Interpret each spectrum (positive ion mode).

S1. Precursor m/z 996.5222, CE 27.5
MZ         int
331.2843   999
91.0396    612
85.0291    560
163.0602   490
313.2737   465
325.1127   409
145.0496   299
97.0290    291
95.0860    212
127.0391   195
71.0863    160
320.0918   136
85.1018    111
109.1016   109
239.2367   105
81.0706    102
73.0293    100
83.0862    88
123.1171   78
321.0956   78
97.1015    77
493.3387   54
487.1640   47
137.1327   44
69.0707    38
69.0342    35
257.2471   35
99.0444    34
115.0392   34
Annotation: Fragments with one fitting formula: 127.0391 C6H7O3+, 123.1171 C9H15+, 109.1016 C8H13+, 97.1015 C7H13+, 97.0290 C5H5O2+, 95.0860 C7H11+, 91.0396 C3H7O3+, 85.1018 C6H13+, 85.0291 C4H5O2+, 83.0862 C6H11+, 81.0706 C6H9+.

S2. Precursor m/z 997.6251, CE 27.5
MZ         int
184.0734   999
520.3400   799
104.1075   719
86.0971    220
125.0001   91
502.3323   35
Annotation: Fragments with one fitting formula: 104.1075 C5H14NO+, 86.0971 C5H12N+. Often a marker: 104.1075 (choline); isomers are possible.

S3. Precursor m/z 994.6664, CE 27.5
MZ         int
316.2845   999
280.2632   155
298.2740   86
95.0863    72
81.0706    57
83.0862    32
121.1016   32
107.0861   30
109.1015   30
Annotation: Fragments with one fitting formula: 95.0863 C7H11+, 81.0706 C6H9+.

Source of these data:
Source given for the study: Coptis chinensis
Mass spectrometer: Q Exactive
Study: Reference metabolome of Coptis chinensis, several tissues, redundant spectra removed
